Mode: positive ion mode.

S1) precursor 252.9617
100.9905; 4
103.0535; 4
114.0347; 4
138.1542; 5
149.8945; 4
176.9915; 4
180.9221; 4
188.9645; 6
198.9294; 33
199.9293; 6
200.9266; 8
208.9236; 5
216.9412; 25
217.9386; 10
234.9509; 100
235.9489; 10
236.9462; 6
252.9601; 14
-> Likely inorganic or metal-containing ion. Retention 0.8 min.

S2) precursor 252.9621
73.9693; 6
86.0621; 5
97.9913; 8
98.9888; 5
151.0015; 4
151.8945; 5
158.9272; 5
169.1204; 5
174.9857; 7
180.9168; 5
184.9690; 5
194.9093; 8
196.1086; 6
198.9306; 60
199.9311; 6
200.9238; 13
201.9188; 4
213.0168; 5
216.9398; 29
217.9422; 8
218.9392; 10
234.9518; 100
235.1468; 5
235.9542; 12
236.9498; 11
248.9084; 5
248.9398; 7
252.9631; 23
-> Likely inorganic or metal-containing ion. Retention 0.9 min.

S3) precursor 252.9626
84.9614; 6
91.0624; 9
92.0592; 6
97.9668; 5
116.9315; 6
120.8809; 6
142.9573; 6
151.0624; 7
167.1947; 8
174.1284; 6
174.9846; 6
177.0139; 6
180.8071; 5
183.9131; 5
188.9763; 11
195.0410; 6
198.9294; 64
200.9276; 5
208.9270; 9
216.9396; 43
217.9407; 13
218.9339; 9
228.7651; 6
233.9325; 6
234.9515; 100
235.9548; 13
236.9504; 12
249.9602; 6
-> Likely inorganic or metal-containing ion. Retention 1.0 min.

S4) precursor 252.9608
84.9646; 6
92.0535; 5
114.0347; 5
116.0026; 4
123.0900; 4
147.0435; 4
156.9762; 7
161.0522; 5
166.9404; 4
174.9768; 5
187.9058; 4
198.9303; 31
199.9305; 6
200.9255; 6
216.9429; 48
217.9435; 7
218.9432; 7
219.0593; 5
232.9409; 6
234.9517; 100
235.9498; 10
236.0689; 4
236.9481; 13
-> Likely inorganic or metal-containing ion. Retention 1.5 min.

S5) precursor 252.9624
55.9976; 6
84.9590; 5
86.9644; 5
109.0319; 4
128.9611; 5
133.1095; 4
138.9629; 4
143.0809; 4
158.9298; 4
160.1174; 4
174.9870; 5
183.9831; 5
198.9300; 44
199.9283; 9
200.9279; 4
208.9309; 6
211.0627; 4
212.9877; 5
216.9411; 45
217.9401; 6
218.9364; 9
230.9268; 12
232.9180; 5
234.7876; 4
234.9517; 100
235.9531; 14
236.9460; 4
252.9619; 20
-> Likely inorganic or metal-containing ion. Retention 2.0 min.

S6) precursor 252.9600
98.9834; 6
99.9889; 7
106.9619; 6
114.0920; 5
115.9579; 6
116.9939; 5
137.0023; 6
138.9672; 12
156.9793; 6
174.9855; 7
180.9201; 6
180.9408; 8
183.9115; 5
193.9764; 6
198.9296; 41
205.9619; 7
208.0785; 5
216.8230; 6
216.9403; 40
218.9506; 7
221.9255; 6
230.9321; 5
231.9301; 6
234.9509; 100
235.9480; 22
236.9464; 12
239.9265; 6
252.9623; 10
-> Likely inorganic or metal-containing ion. Retention 2.6 min.

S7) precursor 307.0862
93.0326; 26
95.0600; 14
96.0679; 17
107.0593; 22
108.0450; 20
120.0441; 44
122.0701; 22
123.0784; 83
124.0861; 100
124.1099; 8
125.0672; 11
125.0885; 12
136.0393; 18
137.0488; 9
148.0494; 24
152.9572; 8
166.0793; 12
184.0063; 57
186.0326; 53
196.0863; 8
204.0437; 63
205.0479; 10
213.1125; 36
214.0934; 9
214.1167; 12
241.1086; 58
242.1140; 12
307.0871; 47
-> Tentatively Cc1cc(C)nc(NS(=O)(=O)c2ccc(NC=O)cc2)n1 (C13H14N4O3S, [M+H]+). Likely class: Benzene and substituted derivatives. Retention 2.7 min.
Chance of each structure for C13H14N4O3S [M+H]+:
- Cc1cc(C)nc(NS(=O)(=O)c2ccc(NC=O)cc2)n1, p=70%
- none of these, p=30%

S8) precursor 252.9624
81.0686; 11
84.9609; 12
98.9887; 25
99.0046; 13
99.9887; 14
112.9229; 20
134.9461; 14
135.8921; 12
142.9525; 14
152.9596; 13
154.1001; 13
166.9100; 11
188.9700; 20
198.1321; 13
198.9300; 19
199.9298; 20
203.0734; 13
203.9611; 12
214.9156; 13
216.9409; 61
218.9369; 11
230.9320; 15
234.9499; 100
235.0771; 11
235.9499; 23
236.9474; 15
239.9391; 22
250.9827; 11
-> Mass differences fit 2 H2O to 216.9409, 3 H2O to 198.9300. No formula scored well. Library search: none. Retention 2.7 min.

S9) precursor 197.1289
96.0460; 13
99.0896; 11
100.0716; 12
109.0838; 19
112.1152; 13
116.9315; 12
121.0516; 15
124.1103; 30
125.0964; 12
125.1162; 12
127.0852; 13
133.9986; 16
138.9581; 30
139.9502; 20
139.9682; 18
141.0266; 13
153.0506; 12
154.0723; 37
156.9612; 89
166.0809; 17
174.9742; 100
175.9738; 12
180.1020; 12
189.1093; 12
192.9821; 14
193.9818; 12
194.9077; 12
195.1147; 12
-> Mass differences fit NH3 to 180.1020. Ion formula probably C10H17N2O2+. Some main peaks are unassigned, so the spectrum may be mixed. Retention 4.1 min.

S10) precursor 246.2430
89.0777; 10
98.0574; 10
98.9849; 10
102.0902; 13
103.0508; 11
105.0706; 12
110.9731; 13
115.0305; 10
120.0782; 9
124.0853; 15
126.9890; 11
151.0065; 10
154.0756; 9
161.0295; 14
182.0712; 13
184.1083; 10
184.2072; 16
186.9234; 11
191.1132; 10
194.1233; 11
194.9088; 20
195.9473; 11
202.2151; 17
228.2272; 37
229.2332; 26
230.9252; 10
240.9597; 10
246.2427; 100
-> Ion formula probably C14H32NO2+. Some main peaks are unassigned, so the spectrum may be mixed. Retention 4.6 min.

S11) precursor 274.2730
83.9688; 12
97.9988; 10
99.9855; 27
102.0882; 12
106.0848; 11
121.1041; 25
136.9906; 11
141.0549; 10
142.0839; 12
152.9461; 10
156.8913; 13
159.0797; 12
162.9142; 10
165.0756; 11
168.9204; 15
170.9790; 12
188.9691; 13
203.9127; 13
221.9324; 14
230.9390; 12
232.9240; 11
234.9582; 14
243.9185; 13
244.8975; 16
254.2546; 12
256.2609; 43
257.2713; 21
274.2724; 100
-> Mass differences fit H2O to 256.2609. Ion formula probably C16H36NO2+. This scan alone may not settle the call. Some main peaks are unassigned, so the spectrum may be mixed. Retention 5.4 min.

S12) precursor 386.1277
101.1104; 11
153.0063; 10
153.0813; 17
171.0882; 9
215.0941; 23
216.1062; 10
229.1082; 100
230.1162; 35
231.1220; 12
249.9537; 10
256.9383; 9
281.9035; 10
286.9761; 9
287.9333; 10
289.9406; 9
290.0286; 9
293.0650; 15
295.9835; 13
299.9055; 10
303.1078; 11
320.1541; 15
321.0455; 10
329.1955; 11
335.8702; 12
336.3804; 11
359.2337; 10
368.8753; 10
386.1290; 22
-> Ion C18H20N5O3S+, likely [M+H]+ of C18H19N5O3S; structure open. This scan alone may not settle the call. Retention 5.4 min.

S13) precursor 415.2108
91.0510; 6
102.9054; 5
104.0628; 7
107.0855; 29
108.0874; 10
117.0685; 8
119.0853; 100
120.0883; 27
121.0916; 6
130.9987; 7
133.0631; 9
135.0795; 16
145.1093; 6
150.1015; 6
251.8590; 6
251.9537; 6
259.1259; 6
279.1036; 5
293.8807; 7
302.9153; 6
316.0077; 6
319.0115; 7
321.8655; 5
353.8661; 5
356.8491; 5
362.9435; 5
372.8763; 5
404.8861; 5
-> Ion C24H31O6+, likely [M+H]+ of C24H30O6; structure open. Retention 5.8 min.

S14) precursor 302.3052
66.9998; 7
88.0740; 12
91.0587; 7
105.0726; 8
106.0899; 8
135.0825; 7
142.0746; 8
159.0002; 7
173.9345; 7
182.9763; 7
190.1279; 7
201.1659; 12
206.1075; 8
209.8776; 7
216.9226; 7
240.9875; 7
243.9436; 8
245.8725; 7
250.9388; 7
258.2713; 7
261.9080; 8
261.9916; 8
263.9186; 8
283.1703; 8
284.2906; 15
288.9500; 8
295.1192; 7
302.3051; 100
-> Ion formula probably C18H40NO2+. Retention 5.9 min.

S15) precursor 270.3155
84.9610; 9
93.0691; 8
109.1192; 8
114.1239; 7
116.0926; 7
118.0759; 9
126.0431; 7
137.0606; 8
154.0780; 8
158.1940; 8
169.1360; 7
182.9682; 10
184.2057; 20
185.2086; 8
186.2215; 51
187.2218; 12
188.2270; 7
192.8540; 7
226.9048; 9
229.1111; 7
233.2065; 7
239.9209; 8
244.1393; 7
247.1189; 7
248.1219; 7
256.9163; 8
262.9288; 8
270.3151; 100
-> Composition C18H40N+; not identified further. Retention 6.1 min.

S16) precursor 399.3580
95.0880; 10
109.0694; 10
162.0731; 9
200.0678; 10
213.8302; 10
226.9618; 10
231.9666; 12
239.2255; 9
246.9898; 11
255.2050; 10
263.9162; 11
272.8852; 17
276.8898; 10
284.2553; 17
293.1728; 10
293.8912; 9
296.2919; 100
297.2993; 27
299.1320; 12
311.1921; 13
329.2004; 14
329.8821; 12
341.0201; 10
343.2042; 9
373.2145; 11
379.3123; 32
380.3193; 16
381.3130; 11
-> Ion C23H47N2O3+, likely [M+H]+ of C23H46N2O3; structure open. Some main peaks are unassigned, so the spectrum may be mixed. Retention 6.6 min.

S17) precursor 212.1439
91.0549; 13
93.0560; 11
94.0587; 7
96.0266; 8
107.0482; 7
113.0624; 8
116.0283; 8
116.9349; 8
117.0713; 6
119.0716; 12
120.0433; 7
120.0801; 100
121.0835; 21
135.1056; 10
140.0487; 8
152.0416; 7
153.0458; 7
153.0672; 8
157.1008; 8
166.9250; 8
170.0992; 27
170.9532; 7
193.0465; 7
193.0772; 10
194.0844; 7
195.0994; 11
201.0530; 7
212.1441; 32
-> Ion C15H18N+, likely [M+H]+ of C15H17N; structure open. Retention 7.0 min.
Chance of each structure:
- N-phenyl-4-propan-2-ylaniline, CC(C)c1ccc(Nc2ccccc2)cc1 as [M+H]+, p=19%
- benzyl-dimethyl-phenylazanium, C[N+](C)(Cc1ccccc1)c1ccccc1 as [M]+, p=4%
- none of these, p=77%

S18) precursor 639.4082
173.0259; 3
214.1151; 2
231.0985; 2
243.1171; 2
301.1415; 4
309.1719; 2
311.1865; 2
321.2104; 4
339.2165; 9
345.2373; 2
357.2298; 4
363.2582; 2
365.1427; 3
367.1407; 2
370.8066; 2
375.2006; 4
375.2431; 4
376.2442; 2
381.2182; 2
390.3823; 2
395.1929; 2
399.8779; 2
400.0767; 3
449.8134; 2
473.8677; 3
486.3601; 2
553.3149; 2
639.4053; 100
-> Ion formula probably C33H60NaO10+. This ion alone may not settle the call. Retention 7.1 min.

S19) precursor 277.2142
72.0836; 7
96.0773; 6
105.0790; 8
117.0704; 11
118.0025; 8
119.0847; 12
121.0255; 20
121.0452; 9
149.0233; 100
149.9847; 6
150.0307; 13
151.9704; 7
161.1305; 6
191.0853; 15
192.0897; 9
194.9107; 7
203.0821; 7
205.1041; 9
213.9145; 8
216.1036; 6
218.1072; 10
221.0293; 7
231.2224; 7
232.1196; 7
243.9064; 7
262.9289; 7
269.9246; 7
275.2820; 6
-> Fragments with one fitting formula: 119.0847 C9H11+. No formula scored well. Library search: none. Retention 7.4 min.

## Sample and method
Instrument: maXis
This injection: method: C18 reversed phase, positive mode, maXis Impact; run type: blank
Dataset: Metabolome vs Metagenome Project
Tags: Bacteria, ISS
